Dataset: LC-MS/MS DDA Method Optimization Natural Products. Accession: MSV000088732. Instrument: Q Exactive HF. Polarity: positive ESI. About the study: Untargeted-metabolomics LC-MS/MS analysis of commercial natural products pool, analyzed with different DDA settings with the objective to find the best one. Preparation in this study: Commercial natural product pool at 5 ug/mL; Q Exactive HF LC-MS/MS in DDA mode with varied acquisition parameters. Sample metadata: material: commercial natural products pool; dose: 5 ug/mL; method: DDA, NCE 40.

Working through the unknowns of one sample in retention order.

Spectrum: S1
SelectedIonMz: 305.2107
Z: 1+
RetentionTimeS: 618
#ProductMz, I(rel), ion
55.0550, 13.4, C4H7+
67.0548, 36.5, C5H7+
69.0341, 44.6, C4H5O+
69.0705, 16.7, C5H9+
73.0653, 22.8, C4H9O+
79.0548, 24.1, C6H7+
81.0704, 39.1, C6H9+
85.0653, 16.9, C5H9O+
91.0546, 14.4, C7H7+
93.0703, 41.1, C7H9+
95.0496, 44.1, C6H7O+
95.0859, 25.0, C7H11+
105.0704, 24.3, C8H9+
107.0858, 31.9, C8H11+ (loss of C11H18O3)
109.0651, 27.1, C7H9O+ (loss of C12H20O2)
109.1015, 100.0, C8H13+ (loss of C11H16O3)
119.0857, 26.3, C9H11+ (loss of C10H18O3)
121.1013, 25.5, C9H13+ (loss of C10H16O3)
123.0806, 18.2, C8H11O+ (loss of C11H18O2)
123.1170, 57.3, C9H15+ (loss of C10H14O3)
133.1013, 16.5, C10H13+ (loss of C9H16O3)
135.0806, 29.7, C9H11O+ (loss of C10H18O2)
$$$$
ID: Likely formula C19H28O3 ([M+H]+, ion C19H29O3+). Estimated probability 0.76.

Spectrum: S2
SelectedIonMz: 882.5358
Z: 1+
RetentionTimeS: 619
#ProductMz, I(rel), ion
69.0705, 29.1, C5H9+
79.0548, 22.9, C6H7+
81.0704, 42.6, C6H9+
84.0813, 100.0, C5H10N+
91.0547, 36.9, C7H7+
93.0703, 42.0, C7H9+
95.0860, 40.0, C7H11+
97.0652, 25.1, C6H9O+
105.0702, 62.2, C8H9+
107.0859, 50.6, C8H11+
109.0651, 22.7, C7H9O+
119.0858, 47.8, C9H11+
121.1014, 27.0, C9H13+
130.0864, 52.4, C6H12NO2+
131.0856, 27.9, C10H11+
133.1013, 60.8, C10H13+
145.1013, 34.3, C11H13+
147.1168, 63.6, C11H15+
149.0962, 21.3, C10H13O+
157.1012, 38.4, C12H13+
159.1169, 21.3, C12H15+
175.1118, 56.8, C12H15O+
$$$$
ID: Best ion formula, uncertain: C50H76NO12+. Estimated probability 0.81.
Ranked candidates: COC1CC(CC(C)C2CC(=O)C(C)=CC(C)C(O)C(OC)C(=O)C(C)CC(C)C=CC=CC=C(C)C(O)CC3CCC(C)C(O)(O3)C(=O)C(=O)N3CCCCC3C(=O)O2)CCC1O as [M+H-H2O]+: 0.18 | COC1CC(CC(C)C2CC(=O)C(C)C=C(C)C(O)C(OC)C(=O)C(C)CC(C)C=CC=CC=C(C)C=CC3CCC(C)C(O)(O3)C(=O)C(=O)N3CCCCC3C(=O)O2)CCC1O as [M+H]+: 0.05 | 41-O-demethylrapamycin, COC1CC2CCC(C)C(O)(O2)C(=O)C(=O)N2CCCCC2C(=O)OC(C(C)CC2CCC(O)C(O)C2)CC(=O)C(C)C=C(C)C(O)C(OC)C(=O)C(C)CC(C)C=CC=CC=C1C as [M+H-H2O]+: 0.03 | other: 0.74

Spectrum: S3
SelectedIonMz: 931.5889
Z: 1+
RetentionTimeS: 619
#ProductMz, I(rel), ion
69.0705, 23.5, C5H9+
79.0548, 27.8, C6H7+
81.0704, 47.6, C6H9+
84.0813, 100.0, C5H10N+ tetrahydropyridinium (piperidine type)
91.0547, 41.9, C7H7+
93.0703, 60.1, C7H9+
95.0860, 67.0, C7H11+
105.0703, 69.8, C8H9+
107.0858, 81.4, C8H11+
109.0651, 27.0, C7H9O+
111.0807, 29.4, C7H11O+
119.0857, 59.1, C9H11+
121.1014, 40.7, C9H13+
130.0864, 64.4, C6H12NO2+
131.0856, 34.2, C10H11+
133.1012, 72.0, C10H13+
145.1012, 43.6, C11H13+
147.1168, 79.6, C11H15+
149.0961, 25.3, C10H13O+
157.1011, 51.7, C12H13+
159.1169, 35.2, C12H15+
175.1118, 56.1, C12H15O+
$$$$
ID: [M+NH4]+ of C51H79NO13, probably Rapamycin, COC1CC2CCC(C)C(O)(O2)C(=O)C(=O)N2CCCCC2C(=O)OC(C(C)CC2CCC(O)C(OC)C2)CC(=O)C(C)C=C(C)C(O)C(OC)C(=O)C(C)CC(C)C=CC=CC=C1C. Likely class: Peptidomimetics. Estimated probability 0.78.
Ranked candidates for C51H79NO13 [M+NH4]+: Rapamycin, COC1CC2CCC(C)C(O)(O2)C(=O)C(=O)N2CCCCC2C(=O)OC(C(C)CC2CCC(O)C(OC)C2)CC(=O)C(C)C=C(C)C(O)C(OC)C(=O)C(C)CC(C)C=CC=CC=C1C: 0.78 | Seco Rapamycin, COC(CC1CCC(C)C(O)(C(=O)C(=O)N2CCCCC2C(=O)O)O1)C(C)=CC=CC=CC(C)CC(C)C(=O)C(OC)C(O)C(C)=CC(C)C(=O)C=CC(C)CC1CCC(O)C(OC)C1: 0.04 | other: 0.18

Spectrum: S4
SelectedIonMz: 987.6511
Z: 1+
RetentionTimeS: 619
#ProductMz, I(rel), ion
74.0970, 100.0, C4H12N+
79.0548, 6.3, C6H7+
81.0705, 8.9, C6H9+
84.0813, 18.3, C5H10N+
91.0547, 9.0, C7H7+
93.0704, 12.1, C7H9+
95.0860, 14.4, C7H11+
105.0702, 13.9, C8H9+
107.0859, 19.3, C8H11+
109.0651, 6.8, C7H9O+
111.0808, 5.6, C7H11O+
119.0858, 13.2, C9H11+
121.1014, 9.3, C9H13+
130.0865, 12.8, C6H12NO2+
131.0857, 6.0, C10H11+
133.1013, 13.9, C10H13+
143.0855, 5.1, C11H11+
145.1013, 9.8, C11H13+
147.1168, 15.7, C11H15+
157.1012, 11.2, C12H13+
159.1168, 7.1, C12H15+
175.1117, 10.0, C12H15O+
$$$$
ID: [M+NH4]+ of C55H87NO13; a weak lead is CCOC1CCC(CC(C)C2CC(=O)C(C)C=C(C)C(OCC)C(OC)C(=O)C(C)CC(C)C=CC=CC=C(C)C(OC)CC3CCC(C)C(O)(O3)C(=O)C(=O)N3CCCCC3C(=O)O2)CC1OC or something close to it. Estimated probability 0.52.
Ranked candidates for C55H87NO13 [M+NH4]+: CCCCOC1CCC(CC(C)C2CC(=O)C(C)C=C(C)C(O)C(OC)C(=O)C(C)CC(C)C=CC=CC=C(C)C(OC)CC3CCC(C)C(O)(O3)C(=O)C(=O)N3CCCCC3C(=O)O2)CC1OC: 0.06 | CCOC1CCC(CC(C)C2CC(=O)C(C)C=C(C)C(OCC)C(OC)C(=O)C(C)CC(C)C=CC=CC=C(C)C(OC)CC3CCC(C)C(O)(O3)C(=O)C(=O)N3CCCCC3C(=O)O2)CC1OC: 0.06 | C=C1C(C)CC(C)C=CC=CC=C(C)C(OC)CC2CCC(C)C(O)(O2)C(=O)C(=O)N2CCCCC2C(=O)OC(C(C)CC2CCC(OCCOC)C(OC)C2)CC(=O)C(C)C=C(C)C(O)C1OC: 0.05 | CCCOC1CCC(CC(C)C2CC(=O)C(C)C=C(C)C(OC)C(OC)C(=O)C(C)CC(C)C=CC=CC=C(C)C(OC)CC3CCC(C)C(O)(O3)C(=O)C(=O)N3CCCCC3C(=O)O2)CC1OC: 0.04 | other: 0.79

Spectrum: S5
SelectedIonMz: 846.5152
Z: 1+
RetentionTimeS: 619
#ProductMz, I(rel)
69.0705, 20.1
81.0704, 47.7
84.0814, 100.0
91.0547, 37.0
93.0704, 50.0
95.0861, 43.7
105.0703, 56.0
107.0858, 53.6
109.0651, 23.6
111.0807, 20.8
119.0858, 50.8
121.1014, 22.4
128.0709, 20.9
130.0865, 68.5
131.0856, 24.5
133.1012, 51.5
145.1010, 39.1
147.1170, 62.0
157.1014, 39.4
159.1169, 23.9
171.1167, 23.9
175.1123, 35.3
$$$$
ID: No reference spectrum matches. Formula: undetermined. Small ions: 171.1167 C13H15+, 159.1169 C12H15+, 157.1014 C12H13+, 147.1170 C11H15+, 145.1010 C11H13+, 133.1012 C10H13+, 131.0856 C10H11+, 130.0865 C6H12NO2+, 128.0709 C6H10NO2+, 121.1014 C9H13+, 119.0858 C9H11+, 111.0807 C7H11O+, 109.0651 C7H9O+, 107.0858 C8H11+, 105.0703 C8H9+, 95.0861 C7H11+, 93.0704 C7H9+, 91.0547 C7H7+, 81.0704 C6H9+. Possible markers: 91.0547 (benzyl or tropylium).

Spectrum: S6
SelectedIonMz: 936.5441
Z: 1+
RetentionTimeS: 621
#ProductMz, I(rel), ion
84.0813, 7.0, C5H10N+
124.0497, 6.0, 
152.0684, 9.9, C6H11NNaO2+
205.1201, 17.7, C11H18NaO2+
209.0421, 79.0, C8H10NaO5+
245.1151, 6.3, C13H18NaO3+
259.1305, 7.0, C14H20NaO3+
285.1825, 24.1, C17H26NaO2+
311.1980, 19.4, C19H28NaO2+
320.1104, 26.0, C14H19NNaO6+
345.2034, 52.6, C19H30NaO4+
381.2400, 39.7, C23H34NaO3+
397.2340, 6.6, 
399.2504, 8.9, C23H36NaO4+
409.2348, 100.0, C24H34NaO4+
411.2528, 8.0, C26H35O4+
413.2678, 6.5, C24H38NaO4+
427.2456, 19.2, C24H36NaO5+
429.2607, 5.3, C24H38NaO5+
441.2612, 14.9, C25H38NaO5+
453.2249, 18.7, C25H34NaO6+
607.3974, 13.9, C36H56NaO6+
$$$$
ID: Tentatively Rapamycin, COC1CC2CCC(C)C(O)(O2)C(=O)C(=O)N2CCCCC2C(=O)OC(C(C)CC2CCC(O)C(OC)C2)CC(=O)C(C)C=C(C)C(O)C(OC)C(=O)C(C)CC(C)C=CC=CC=C1C (C51H79NO13, [M+Na]+). Likely class: Peptidomimetics. Estimated probability 0.69.
Ranked candidates for C51H79NO13 [M+Na]+: Rapamycin, COC1CC2CCC(C)C(O)(O2)C(=O)C(=O)N2CCCCC2C(=O)OC(C(C)CC2CCC(O)C(OC)C2)CC(=O)C(C)C=C(C)C(O)C(OC)C(=O)C(C)CC(C)C=CC=CC=C1C: 0.69 | COC1CC2CCC(C)C(OC)(O2)C(=O)C(=O)N2CCCCC2C(=O)OC(C(C)CC2CCC(O)C(OC)C2)CC(=O)C(C)C=C(C)C(O)C(OC)C(=O)C(C)CCC=CC=CC=C1C: 0.04 | COC1CC2CCC(C)C(O)(O2)C(=O)C(=O)N2CCCCC2C(=O)OC(C(C)CC2CCC(O)C(CO)C2)CC(=O)C(C)=CC(C)C(O)C(OC)C(=O)C(C)CC(C)C=CC=CC=C1C: 0.03 | other: 0.24

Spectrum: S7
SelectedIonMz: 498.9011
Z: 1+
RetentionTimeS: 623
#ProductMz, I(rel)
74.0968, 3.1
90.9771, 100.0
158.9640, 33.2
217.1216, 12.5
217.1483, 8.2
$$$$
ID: Reads as inorganic or metal-containing ion. Estimated probability 0.65.

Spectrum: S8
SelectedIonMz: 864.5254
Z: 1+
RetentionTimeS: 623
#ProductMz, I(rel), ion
69.0705, 29.2, C5H9+
79.0548, 22.8, C6H7+
81.0704, 37.8, C6H9+
84.0813, 100.0, C5H10N+
91.0547, 37.2, C7H7+
93.0704, 41.9, C7H9+
95.0860, 41.4, C7H11+
97.0652, 23.7, C6H9O+
101.0601, 28.3, C5H9O2+
105.0702, 59.6, C8H9+
107.0859, 46.1, C8H11+
109.0651, 20.5, C7H9O+
119.0858, 44.9, C9H11+
121.1013, 22.6, C9H13+
130.0864, 63.7, C6H12NO2+
131.0855, 26.5, C10H11+
133.1012, 61.7, C10H13+
145.1012, 31.9, C11H13+
147.1168, 64.6, C11H15+
157.1011, 33.5, C12H13+
159.1169, 23.3, C12H15+
175.1118, 54.1, C12H15O+
$$$$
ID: Best ion formula, uncertain: C50H74NO11+. Estimated probability 0.69.
Ranked candidates for C50H77NO13 [M+H-2H2O]+: COC1CC(CC(C)C2CC(=O)C(C)C=C(C)C(O)C(OC)C(=O)C(C)CC(C)C=CC=CC=C(C)C(O)CC3CCC(C)C(O)(O3)C(=O)C(=O)N3CCCCC3C(=O)O2)CCC1O: 0.17 | 41-O-demethylrapamycin, COC1CC2CCC(C)C(O)(O2)C(=O)C(=O)N2CCCCC2C(=O)OC(C(C)CC2CCC(O)C(O)C2)CC(=O)C(C)C=C(C)C(O)C(OC)C(=O)C(C)CC(C)C=CC=CC=C1C: 0.03 | other: 0.80

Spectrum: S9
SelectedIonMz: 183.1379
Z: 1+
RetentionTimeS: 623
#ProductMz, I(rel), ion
55.0549, 19.0, C4H7+ (loss of C7H12O2)
57.0706, 5.1, C4H9+ (loss of C7H10O2)
67.0549, 17.8, C5H7+ (loss of C6H12O2)
69.0705, 31.9, C5H9+ (loss of C6H10O2)
71.0498, 5.3, C4H7O+ (loss of C7H12O)
79.0548, 3.1, 
81.0704, 100.0, C6H9+ (loss of C5H10O2)
83.0861, 7.5, C6H11+ (loss of C5H8O2)
95.0497, 4.3, C6H7O+ (loss of C5H12O)
95.0859, 88.9, C7H11+ (loss of C4H8O2)
137.1325, 17.1, C10H17+ (loss of CH2O2)
183.1380, 5.0, precursor
$$$$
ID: Likely formula C11H18O2 ([M+H]+, ion C11H19O2+). Estimated probability 0.85.

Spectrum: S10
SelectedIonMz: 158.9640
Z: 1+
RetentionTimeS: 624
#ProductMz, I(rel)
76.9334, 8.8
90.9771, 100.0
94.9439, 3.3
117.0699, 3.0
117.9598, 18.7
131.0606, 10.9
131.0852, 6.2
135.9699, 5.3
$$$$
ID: Reads as inorganic or metal-containing ion. Estimated probability 0.80.

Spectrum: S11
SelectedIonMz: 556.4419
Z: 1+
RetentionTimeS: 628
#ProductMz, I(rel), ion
57.0706, 36.5, C4H9+
71.0862, 28.2, C5H11+
73.0654, 8.3, C4H9O+
85.1018, 17.7, C6H13+
87.0444, 6.4, C4H7O2+
89.0602, 100.0, C4H9O2+
133.0860, 15.3, C6H13O3+
$$$$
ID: [M+NH4]+ of C28H58O9; probably Octaethylene glycol monododecyl ether, CCCCCCCCCCCCOCCOCCOCCOCCOCCOCCOCCOCCO or a near isomer. Likely class: Organooxygen compounds. Estimated probability 0.74.
Ranked candidates for C28H58O9 [M+NH4]+: Octaethylene glycol monododecyl ether, CCCCCCCCCCCCOCCOCCOCCOCCOCCOCCOCCOCCO: 0.74 | other: 0.26

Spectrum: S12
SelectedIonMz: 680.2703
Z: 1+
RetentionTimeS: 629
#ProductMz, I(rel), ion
67.0549, 15.6, C5H7+
81.0704, 14.2, C6H9+
91.0546, 13.4, C7H7+
93.0704, 22.2, C7H9+
95.0495, 12.4, C6H7O+
95.0859, 100.0, C7H11+
105.0700, 12.9, C8H9+
107.0859, 53.7, C8H11+
109.0651, 29.1, C7H9O+
109.1017, 17.6, C8H13+
111.0809, 16.3, C7H11O+
121.0649, 16.7, C8H9O+
123.0807, 75.5, C8H11O+
133.1010, 12.8, C10H13+
135.0803, 18.1, C9H11O+
145.1012, 20.7, C11H13+
151.0754, 63.0, C9H11O2+
161.0956, 14.5, C11H13O+
163.1116, 21.6, C11H15O+
217.1457, 14.9, C14H19NO+•
260.0555, 25.2, C13H10NO5+
288.0501, 85.9, C14H10NO6+
$$$$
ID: Likely formula C36H41NO12 ([M+H]+, ion C36H42NO12+). Likely class: Naphthofurans. Estimated probability 0.71.

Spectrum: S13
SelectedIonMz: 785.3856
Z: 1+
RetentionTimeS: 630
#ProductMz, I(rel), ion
57.0707, 20.4, C4H9+
67.0550, 11.6, C5H7+
74.0970, 100.0, C4H12N+
93.0704, 18.7, C7H9+
95.0499, 10.6, C6H7O+
95.0860, 63.3, C7H11+
105.0703, 9.8, C8H9+
107.0860, 34.1, C8H11+
109.0653, 16.2, C7H9O+
109.1015, 15.9, C8H13+
111.0813, 8.7, C7H11O+
121.0651, 9.3, C8H9O+
121.1013, 10.0, C9H13+
123.0806, 57.2, C8H11O+
135.0806, 14.0, C9H11O+
145.1016, 14.4, C11H13+
151.0755, 52.0, C9H11O2+
161.0968, 13.4, C11H13O+
163.1122, 14.1, C11H15O+
179.1075, 10.5, C11H15O2+
260.0546, 12.4, 
288.0504, 75.4, C14H10NO6+
$$$$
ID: Best ion formula, uncertain: C41H57N2O13+. Estimated probability 0.71.

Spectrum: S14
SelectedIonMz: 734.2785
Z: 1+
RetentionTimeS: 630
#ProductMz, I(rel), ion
95.0861, 32.9, C7H11+
109.0647, 14.4, C7H9O+
111.0804, 7.7, C7H11O+
123.0805, 14.3, C8H11O+
151.0755, 12.8, C9H11O2+
217.2610, 29.3, 
303.3176, 8.2, 
309.0235, 7.7, 
310.0310, 17.6, 
311.0399, 100.0, C13H11O9+
312.0488, 7.8, C14H11NNaO6+
324.0491, 12.1, C15H11NNaO6+
353.0498, 9.7, C15H13O10+
354.0583, 11.4, C16H13NNaO7+
404.0731, 11.6, C19H16O10+•
407.0924, 8.1, 
415.1025, 7.2, C21H19O9+
433.1120, 9.9, C19H22NaO10+
444.1057, 7.7, C23H19NNaO7+
462.1127, 13.1, C20H23NaO11+•
504.1254, 22.2, 
588.2164, 7.8, 
$$$$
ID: Likely formula C37H45NO13 ([M+Na]+, ion C37H45NNaO13+). A better scan would help confirm this. Estimated probability 0.90.
Ranked candidates for C37H45NO13 [M+Na]+: 3-hydroxyrifamycin S, COC1C=COC2(C)Oc3c(C)c(O)c4c(c3C2=O)C(=O)C(=O)C(=C4O)NC(=O)C(C)=CC=CC(C)C(O)C(C)C(O)C(C)C(OC(C)=O)C1C: 0.08 | Rifamorpholine A, COC1C=COC2(C)Oc3c(C)c(O)c4c5c(c(O)c(O)c4c3C2=O)N=C(O)C(C)(C=CC=C(C)C(O)C(C)C(O)C(C)C(OC(C)=O)C1C)O5: 0.06 | COC1C=COC2(C)Oc3cc(O)c4c(O)c(c(C=O)c(O)c4c3C2=O)NC(=O)C(C)=CC=CC(C)C(O)C(C)C(O)C(C)C(OC(C)=O)C1C: 0.03 | other: 0.83

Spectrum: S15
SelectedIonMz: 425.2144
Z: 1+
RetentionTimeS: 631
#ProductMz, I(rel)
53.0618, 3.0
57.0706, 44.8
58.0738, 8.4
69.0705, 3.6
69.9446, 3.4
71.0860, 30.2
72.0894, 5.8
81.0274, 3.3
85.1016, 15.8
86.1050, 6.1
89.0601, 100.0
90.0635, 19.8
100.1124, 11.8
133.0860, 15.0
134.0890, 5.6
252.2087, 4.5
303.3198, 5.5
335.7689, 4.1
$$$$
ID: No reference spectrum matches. Formula: undetermined. Small ions: 133.0860 C6H13O3+, 100.1124 C6H14N+, 89.0601 C4H9O2+, 85.1016 C6H13+, 71.0860 C5H11+. Possible markers: 89.0601 (polyethylene glycol unit).

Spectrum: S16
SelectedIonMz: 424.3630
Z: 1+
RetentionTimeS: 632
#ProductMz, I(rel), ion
57.0706, 38.0, C4H9+
69.0708, 3.1, 
71.0861, 35.3, C5H11+
73.0655, 4.5, C4H9O+
85.1017, 21.2, C6H13+
89.0602, 100.0, 
133.0859, 15.7, 
$$$$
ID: [M+NH4]+ of C22H46O6; a weak lead is Laureth-5, CCCCCCCCCCCCOCCOCCOCCOCCOCCO or something close to it. Estimated probability 0.68.
Ranked candidates for C22H46O6 [M+NH4]+: Laureth-5, CCCCCCCCCCCCOCCOCCOCCOCCOCCO: 0.68 | CCCCCC(C)CCCCCOCCOCCOCCOCCOCCO: 0.07 | CCCCCCCCC(C)CCOCCOCCOCCOCCOCCO: 0.06 | CCCCCCC(C)CCCCOCCOCCOCCOCCOCCO: 0.03 | other: 0.16

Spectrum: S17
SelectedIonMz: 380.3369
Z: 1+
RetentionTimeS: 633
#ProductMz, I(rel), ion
57.0705, 38.3, C4H9+
64.0334, 3.6, 
71.0860, 41.0, C5H11+
74.0969, 6.2, 
85.1018, 17.0, C6H13+
87.0442, 3.4, 
89.0602, 100.0, 
133.0856, 13.5, 
134.1736, 3.9, 
217.0604, 22.6, 
349.9001, 3.4, 
$$$$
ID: [M+NH4]+ of C20H42O5; probably 3,6,9,12-Tetraoxatetracosan-1-ol, CCCCCCCCCCCCOCCOCCOCCOCCO or a near isomer. Likely class: Organooxygen compounds. Estimated probability 0.78.
Ranked candidates for C20H42O5 [M+NH4]+: 3,6,9,12-Tetraoxatetracosan-1-ol, CCCCCCCCCCCCOCCOCCOCCOCCO: 0.78 | 2-[2-[2-[2-(5-methylundecoxy)ethoxy]ethoxy]ethoxy]ethanol, CCCCCCC(C)CCCCOCCOCCOCCOCCO: 0.05 | other: 0.17

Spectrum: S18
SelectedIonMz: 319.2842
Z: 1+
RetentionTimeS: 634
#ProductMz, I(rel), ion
57.0705, 77.9, C4H9+
71.0860, 53.6, C5H11+
81.0702, 6.8, C6H9+
83.0864, 4.8, C6H11+
85.1018, 30.3, C6H13+
89.0602, 100.0, 
95.0860, 5.2, C7H11+
239.0010, 4.4, 
$$$$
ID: [M+H]+ of C18H38O4; probably Triethylene Glycol Monododecyl Ether, CCCCCCCCCCCCOCCOCCOCCO or a near isomer. Likely class: Organooxygen compounds. Estimated probability 0.75.
Ranked candidates for C18H38O4 [M+H]+: Triethylene Glycol Monododecyl Ether, CCCCCCCCCCCCOCCOCCOCCO: 0.75 | other: 0.25

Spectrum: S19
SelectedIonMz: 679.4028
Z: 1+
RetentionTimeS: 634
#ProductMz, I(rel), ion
443.2748, 11.1, 
447.2672, 9.5, 
461.2868, 78.0, C25H42NaO6+
465.2814, 5.0, 
479.2969, 30.8, 
483.3040, 6.3, 
501.3199, 31.6, C28H46NaO6+ (loss of C7H14O5)
531.3313, 8.2, C29H48NaO7+ (loss of C6H12O4)
541.3466, 16.5, 
581.3813, 6.4, 
587.3587, 21.8, C34H51O8+ (loss of CH9NaO3)
599.3910, 8.0, C34H56NaO7+ (loss of CH4O4)
605.3645, 39.3, 
617.3992, 6.3, 
643.3766, 17.9, 
661.3913, 94.3, C35H58NaO10+ (loss of H2O)
679.4013, 100.0, precursor
$$$$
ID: [M+Na]+ of C35H60O11; a weak lead is CCC1(C2OC(C3OC(O)(CO)C(C)CC3C)CC2C)CCC(C2(C)CCC3(CC(O)C(C)C(C(C)C(O)C(C)C(=O)O)O3)O2)O1 or something close to it. Likely class: Fatty Acyls. Estimated probability 0.52.
Ranked candidates for C35H60O11 [M+Na]+: CCC1(C2OC(C3OC(O)(CO)C(C)CC3C)CC2C)CCC(C2(C)CCC3(CC(O)C(C)C(C(C)C(O)C(C)C(=O)O)O3)O2)O1: 0.34 | CCC1(C2OC(C3OC(O)(CO)C(C)CC3C)CC2C)CCC(C2(C)CCC3(CC(O)C(C)C(C(C)C(O)CCC(=O)O)O3)O2)O1: 0.04 | CCC1(C2CCC(C)(C3OC(C4OC(O)(CO)C(C)CC4C)CC3C)O2)CCC2(CC(O)C(C)C(C(C)C(O)C(C)C(=O)O)O2)O1 (in silico): 0.04 | Monensin B, COC(C(C)C(=O)O)C(C)C1OC2(CCC(C)(C3CCC(C)(C4OC(C5OC(O)(CO)C(C)CC5C)CC4C)O3)O2)CC(O)C1C: 0.04 | other: 0.54

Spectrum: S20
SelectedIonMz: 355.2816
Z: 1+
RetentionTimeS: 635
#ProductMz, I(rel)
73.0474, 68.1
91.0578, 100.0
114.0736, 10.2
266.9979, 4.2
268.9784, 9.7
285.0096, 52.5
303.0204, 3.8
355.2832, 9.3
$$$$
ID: Reads as siloxane background ion. A better scan would help confirm this. Estimated probability 0.93.

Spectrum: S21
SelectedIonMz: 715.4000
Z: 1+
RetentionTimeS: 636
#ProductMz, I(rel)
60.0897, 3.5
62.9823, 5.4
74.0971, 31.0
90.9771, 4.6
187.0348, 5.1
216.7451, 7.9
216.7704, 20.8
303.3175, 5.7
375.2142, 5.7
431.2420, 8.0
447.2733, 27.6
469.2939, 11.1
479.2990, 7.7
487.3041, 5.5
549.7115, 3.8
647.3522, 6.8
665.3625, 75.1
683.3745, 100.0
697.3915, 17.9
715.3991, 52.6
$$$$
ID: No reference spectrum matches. Formula: undetermined. Losses from the precursor: H2O to 697.3915, CH4O to 683.3745.

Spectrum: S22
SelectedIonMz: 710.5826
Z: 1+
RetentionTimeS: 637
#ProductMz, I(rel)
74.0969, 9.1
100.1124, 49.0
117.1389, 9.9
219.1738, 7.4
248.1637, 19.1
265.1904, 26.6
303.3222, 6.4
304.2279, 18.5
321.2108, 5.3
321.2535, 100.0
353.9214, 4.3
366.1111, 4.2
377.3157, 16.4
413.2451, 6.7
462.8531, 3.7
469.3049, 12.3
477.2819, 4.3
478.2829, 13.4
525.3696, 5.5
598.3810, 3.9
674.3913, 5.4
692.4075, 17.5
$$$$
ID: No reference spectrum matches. Formula: undetermined. Small ions: 117.1389 C6H17N2+, 100.1124 C6H14N+, 74.0969 C4H12N+.
